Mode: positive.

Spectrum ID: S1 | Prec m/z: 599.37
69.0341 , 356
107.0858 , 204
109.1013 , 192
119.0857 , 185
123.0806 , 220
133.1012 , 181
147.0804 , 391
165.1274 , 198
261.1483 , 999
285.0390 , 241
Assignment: Low-mass fragments fit 165.1274 C11H17O+, 123.0806 C8H11O+, 119.0857 C9H11+, 109.1013 C8H13+, 107.0858 C8H11+, 69.0341 C4H5O+. Retention 6.2 min.

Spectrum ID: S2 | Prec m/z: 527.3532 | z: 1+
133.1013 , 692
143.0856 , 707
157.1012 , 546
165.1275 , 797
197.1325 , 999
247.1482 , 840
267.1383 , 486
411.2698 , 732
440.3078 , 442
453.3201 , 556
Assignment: Low-mass fragments fit 165.1275 C11H17O+, 157.1012 C12H13+, 143.0856 C11H11+. Retention 6.2 min.

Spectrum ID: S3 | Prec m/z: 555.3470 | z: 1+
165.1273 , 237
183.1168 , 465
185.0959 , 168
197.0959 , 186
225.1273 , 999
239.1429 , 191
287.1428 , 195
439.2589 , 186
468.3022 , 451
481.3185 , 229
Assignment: Unknown. Retention 6.2 min.

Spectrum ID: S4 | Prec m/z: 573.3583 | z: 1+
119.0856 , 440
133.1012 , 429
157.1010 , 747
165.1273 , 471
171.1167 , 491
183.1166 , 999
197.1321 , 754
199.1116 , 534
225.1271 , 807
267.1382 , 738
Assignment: Low-mass fragments fit 171.1167 C13H15+, 157.1010 C12H13+, 119.0856 C9H11+. Retention 6.2 min.

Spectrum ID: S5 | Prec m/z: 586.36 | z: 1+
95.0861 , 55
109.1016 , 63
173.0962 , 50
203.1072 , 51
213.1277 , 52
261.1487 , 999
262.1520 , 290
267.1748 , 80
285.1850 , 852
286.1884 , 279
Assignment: Low-mass fragments fit 109.1016 C8H13+, 95.0861 C7H11+. Retention 6.3 min.

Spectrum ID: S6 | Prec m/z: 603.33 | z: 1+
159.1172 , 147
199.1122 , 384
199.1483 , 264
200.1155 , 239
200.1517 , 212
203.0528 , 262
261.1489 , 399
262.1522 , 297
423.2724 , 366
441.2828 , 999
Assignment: Low-mass fragments fit 159.1172 C12H15+. Retention 6.3 min.

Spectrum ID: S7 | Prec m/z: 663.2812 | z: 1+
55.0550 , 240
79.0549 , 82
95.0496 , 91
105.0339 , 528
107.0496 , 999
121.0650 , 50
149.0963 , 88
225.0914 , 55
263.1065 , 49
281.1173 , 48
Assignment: Low-mass fragments fit 149.0963 C10H13O+, 121.0650 C8H9O+, 107.0496 C7H7O+, 95.0496 C6H7O+, 79.0549 C6H7+. Retention 6.3 min.

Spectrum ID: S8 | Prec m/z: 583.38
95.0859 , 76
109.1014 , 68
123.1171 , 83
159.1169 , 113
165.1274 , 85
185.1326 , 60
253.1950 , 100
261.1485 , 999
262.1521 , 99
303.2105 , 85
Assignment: Low-mass fragments fit 159.1169 C12H15+, 123.1171 C9H15+, 109.1014 C8H13+, 95.0859 C7H11+. Retention 6.3 min.

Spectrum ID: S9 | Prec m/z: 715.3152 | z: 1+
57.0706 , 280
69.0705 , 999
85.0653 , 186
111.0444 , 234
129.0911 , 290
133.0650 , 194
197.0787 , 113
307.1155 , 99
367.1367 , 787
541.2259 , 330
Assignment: Low-mass fragments fit 129.0911 C7H13O2+, 111.0444 C6H7O2+, 85.0653 C5H9O+, 69.0705 C5H9+, 57.0706 C4H9+. Retention 6.3 min.

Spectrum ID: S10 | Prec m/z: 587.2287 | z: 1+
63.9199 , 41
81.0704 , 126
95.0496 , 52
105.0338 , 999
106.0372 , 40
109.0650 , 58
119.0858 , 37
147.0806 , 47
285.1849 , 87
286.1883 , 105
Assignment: Low-mass fragments fit 109.0650 C7H9O+, 95.0496 C6H7O+, 81.0704 C6H9+. Retention 6.3 min.

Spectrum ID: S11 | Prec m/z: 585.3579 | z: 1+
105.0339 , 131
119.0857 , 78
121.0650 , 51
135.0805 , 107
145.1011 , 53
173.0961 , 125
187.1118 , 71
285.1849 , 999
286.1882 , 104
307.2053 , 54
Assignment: Low-mass fragments fit 145.1011 C11H13+, 135.0805 C9H11O+, 121.0650 C8H9O+, 119.0857 C9H11+. Retention 6.3 min.

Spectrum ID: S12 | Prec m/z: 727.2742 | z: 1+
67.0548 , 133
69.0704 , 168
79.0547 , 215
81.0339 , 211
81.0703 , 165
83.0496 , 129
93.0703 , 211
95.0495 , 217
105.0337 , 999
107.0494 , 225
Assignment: Low-mass fragments fit 107.0494 C7H7O+, 95.0495 C6H7O+, 93.0703 C7H9+, 83.0496 C5H7O+, 81.0703 C6H9+, 81.0339 C5H5O+, 79.0547 C6H7+, 69.0704 C5H9+, 67.0548 C5H7+. Retention 6.4 min.

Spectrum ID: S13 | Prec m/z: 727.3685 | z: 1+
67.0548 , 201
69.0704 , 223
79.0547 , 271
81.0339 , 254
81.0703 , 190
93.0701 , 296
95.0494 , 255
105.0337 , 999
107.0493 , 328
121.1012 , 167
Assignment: Low-mass fragments fit 107.0493 C7H7O+, 95.0494 C6H7O+, 93.0701 C7H9+, 81.0703 C6H9+, 81.0339 C5H5O+, 79.0547 C6H7+, 69.0704 C5H9+, 67.0548 C5H7+. Retention 6.4 min.

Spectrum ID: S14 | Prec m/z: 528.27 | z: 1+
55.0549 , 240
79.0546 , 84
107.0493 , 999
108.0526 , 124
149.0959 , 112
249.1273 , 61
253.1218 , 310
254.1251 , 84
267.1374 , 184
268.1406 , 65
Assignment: Low-mass fragments fit 107.0493 C7H7O+, 79.0546 C6H7+, 55.0549 C4H7+. Retention 6.4 min.

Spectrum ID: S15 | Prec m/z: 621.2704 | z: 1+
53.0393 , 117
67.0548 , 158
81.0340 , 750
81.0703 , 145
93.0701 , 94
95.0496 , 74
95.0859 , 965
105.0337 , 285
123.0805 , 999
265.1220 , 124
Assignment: Low-mass fragments fit 123.0805 C8H11O+, 95.0859 C7H11+, 95.0496 C6H7O+, 93.0701 C7H9+, 81.0703 C6H9+, 81.0340 C5H5O+, 67.0548 C5H7+, 53.0393 C4H5+. Retention 6.5 min.

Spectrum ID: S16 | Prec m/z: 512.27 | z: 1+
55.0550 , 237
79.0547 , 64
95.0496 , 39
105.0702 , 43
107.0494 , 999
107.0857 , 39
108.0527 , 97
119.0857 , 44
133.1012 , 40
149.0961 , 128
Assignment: Low-mass fragments fit 149.0961 C10H13O+, 107.0494 C7H7O+, 79.0547 C6H7+, 55.0550 C4H7+. Retention 6.5 min.

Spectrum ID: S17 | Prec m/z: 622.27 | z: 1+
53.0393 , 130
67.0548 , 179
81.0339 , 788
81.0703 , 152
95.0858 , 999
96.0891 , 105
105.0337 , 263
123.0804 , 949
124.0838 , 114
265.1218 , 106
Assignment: Low-mass fragments fit 123.0804 C8H11O+, 95.0858 C7H11+, 81.0703 C6H9+, 81.0339 C5H5O+, 67.0548 C5H7+, 53.0393 C4H5+. Retention 6.5 min.

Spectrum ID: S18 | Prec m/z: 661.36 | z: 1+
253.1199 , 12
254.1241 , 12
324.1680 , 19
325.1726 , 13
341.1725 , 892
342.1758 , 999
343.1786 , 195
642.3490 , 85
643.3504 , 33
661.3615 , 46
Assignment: No confident match or formula. Retention 6.5 min.

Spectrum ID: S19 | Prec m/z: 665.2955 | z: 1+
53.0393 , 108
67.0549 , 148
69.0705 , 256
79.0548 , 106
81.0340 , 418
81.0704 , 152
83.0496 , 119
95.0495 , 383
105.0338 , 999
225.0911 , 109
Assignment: Low-mass fragments fit 95.0495 C6H7O+, 83.0496 C5H7O+, 81.0704 C6H9+, 81.0340 C5H5O+, 79.0548 C6H7+, 69.0705 C5H9+, 67.0549 C5H7+, 53.0393 C4H5+. Retention 6.5 min.

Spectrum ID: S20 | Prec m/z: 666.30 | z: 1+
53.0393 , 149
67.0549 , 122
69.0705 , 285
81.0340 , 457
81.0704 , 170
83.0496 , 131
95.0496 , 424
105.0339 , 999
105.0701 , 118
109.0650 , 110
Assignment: Best ion formula, uncertain: C37H45O11+. What was isolated is the M+1 isotope of that ion. (p = 0.88). Retention 6.5 min.

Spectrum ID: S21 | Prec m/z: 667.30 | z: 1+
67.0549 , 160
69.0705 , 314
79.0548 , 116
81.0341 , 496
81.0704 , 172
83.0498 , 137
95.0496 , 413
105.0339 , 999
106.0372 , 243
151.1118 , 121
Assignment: Low-mass fragments fit 151.1118 C10H15O+, 95.0496 C6H7O+, 83.0498 C5H7O+, 81.0704 C6H9+, 81.0341 C5H5O+, 79.0548 C6H7+, 69.0705 C5H9+, 67.0549 C5H7+. Retention 6.6 min.

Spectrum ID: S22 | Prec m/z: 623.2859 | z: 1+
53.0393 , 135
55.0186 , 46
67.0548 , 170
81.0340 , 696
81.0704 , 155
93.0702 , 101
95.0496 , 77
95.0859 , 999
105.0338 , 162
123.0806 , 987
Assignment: Low-mass fragments fit 123.0806 C8H11O+, 95.0859 C7H11+, 95.0496 C6H7O+, 93.0702 C7H9+, 81.0704 C6H9+, 81.0340 C5H5O+, 67.0548 C5H7+, 53.0393 C4H5+. Retention 6.6 min.

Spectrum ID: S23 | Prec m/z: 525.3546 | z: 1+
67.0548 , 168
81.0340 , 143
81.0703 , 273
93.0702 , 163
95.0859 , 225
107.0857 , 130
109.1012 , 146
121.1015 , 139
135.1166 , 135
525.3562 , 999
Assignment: Low-mass fragments fit 109.1012 C8H13+, 107.0857 C8H11+, 95.0859 C7H11+, 93.0702 C7H9+, 81.0703 C6H9+, 81.0340 C5H5O+, 67.0548 C5H7+. Retention 6.7 min.

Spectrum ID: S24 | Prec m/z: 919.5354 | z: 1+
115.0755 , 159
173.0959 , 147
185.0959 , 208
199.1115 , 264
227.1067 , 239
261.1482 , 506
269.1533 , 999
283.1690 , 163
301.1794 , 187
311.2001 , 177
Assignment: Low-mass fragments fit 115.0755 C6H11O2+. Retention 6.7 min.

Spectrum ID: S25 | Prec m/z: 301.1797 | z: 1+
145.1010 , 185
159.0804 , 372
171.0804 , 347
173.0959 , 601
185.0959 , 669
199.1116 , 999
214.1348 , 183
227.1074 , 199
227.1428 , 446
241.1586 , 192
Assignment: Low-mass fragments fit 145.1010 C11H13+. Retention 6.7 min.

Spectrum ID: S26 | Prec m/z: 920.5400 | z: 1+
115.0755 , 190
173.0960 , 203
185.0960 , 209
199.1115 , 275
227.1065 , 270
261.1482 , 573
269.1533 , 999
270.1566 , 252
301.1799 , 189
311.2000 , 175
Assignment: Low-mass fragments fit 115.0755 C6H11O2+. Retention 6.7 min.

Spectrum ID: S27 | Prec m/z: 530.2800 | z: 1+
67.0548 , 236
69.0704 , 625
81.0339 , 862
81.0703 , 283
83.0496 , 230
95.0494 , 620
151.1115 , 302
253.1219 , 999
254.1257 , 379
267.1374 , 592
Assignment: Low-mass fragments fit 95.0494 C6H7O+, 83.0496 C5H7O+, 81.0703 C6H9+, 81.0339 C5H5O+, 69.0704 C5H9+, 67.0548 C5H7+. Retention 6.7 min.

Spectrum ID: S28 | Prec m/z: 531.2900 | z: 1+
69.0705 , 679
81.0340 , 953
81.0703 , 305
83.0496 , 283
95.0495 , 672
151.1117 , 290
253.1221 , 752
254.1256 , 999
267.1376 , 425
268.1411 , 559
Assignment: Low-mass fragments fit 95.0495 C6H7O+, 83.0496 C5H7O+, 81.0703 C6H9+, 81.0340 C5H5O+, 69.0705 C5H9+. Retention 6.7 min.

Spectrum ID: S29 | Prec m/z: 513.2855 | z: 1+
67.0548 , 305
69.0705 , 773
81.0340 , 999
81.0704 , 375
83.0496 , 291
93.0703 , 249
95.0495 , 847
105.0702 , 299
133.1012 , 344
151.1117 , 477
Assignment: Low-mass fragments fit 105.0702 C8H9+, 95.0495 C6H7O+, 93.0703 C7H9+, 83.0496 C5H7O+, 81.0704 C6H9+, 81.0340 C5H5O+, 69.0705 C5H9+, 67.0548 C5H7+. Retention 6.7 min.

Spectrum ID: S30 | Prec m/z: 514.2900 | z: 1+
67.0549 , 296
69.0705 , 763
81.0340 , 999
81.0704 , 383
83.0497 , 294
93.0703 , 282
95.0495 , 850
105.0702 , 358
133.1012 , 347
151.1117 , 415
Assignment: Best ion formula, uncertain: C30H41O7+. What was isolated is the M+1 isotope of that ion. (p = 0.66). Retention 6.8 min.

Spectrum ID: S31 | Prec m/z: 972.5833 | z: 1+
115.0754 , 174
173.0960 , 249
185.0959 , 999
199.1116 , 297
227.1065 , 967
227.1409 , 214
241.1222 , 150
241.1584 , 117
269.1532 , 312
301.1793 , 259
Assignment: Low-mass fragments fit 115.0754 C6H11O2+. Retention 6.8 min.

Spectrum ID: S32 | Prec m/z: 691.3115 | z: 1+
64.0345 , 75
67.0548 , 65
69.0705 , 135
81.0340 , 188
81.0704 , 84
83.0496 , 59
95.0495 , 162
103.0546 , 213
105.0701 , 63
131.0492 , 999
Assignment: Low-mass fragments fit 105.0701 C8H9+, 103.0546 C8H7+, 95.0495 C6H7O+, 83.0496 C5H7O+, 81.0704 C6H9+, 81.0340 C5H5O+, 69.0705 C5H9+, 67.0548 C5H7+. Retention 6.8 min.

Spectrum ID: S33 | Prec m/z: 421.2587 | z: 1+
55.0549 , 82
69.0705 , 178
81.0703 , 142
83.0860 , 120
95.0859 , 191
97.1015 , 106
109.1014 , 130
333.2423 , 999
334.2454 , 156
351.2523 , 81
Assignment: Low-mass fragments fit 109.1014 C8H13+, 97.1015 C7H13+, 95.0859 C7H11+, 83.0860 C6H11+, 81.0703 C6H9+, 69.0705 C5H9+, 55.0549 C4H7+. Retention 6.8 min.

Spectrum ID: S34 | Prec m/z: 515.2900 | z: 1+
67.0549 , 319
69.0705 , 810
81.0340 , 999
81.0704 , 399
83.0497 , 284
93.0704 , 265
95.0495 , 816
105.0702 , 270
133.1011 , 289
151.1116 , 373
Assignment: Low-mass fragments fit 105.0702 C8H9+, 95.0495 C6H7O+, 93.0704 C7H9+, 83.0497 C5H7O+, 81.0704 C6H9+, 81.0340 C5H5O+, 69.0705 C5H9+, 67.0549 C5H7+. Retention 6.8 min.

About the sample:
Source: Euphorbiaceae
MS platform: Q-Exactive Plus
Preparation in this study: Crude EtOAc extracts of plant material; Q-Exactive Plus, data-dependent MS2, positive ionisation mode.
Method: Q-Exactive Plus, ddMS2, positive mode
Material: plant crude extract
Setting: New Caledonia
Extract: ethyl acetate
Dataset: New Caledonian Euphorbiaceae part1
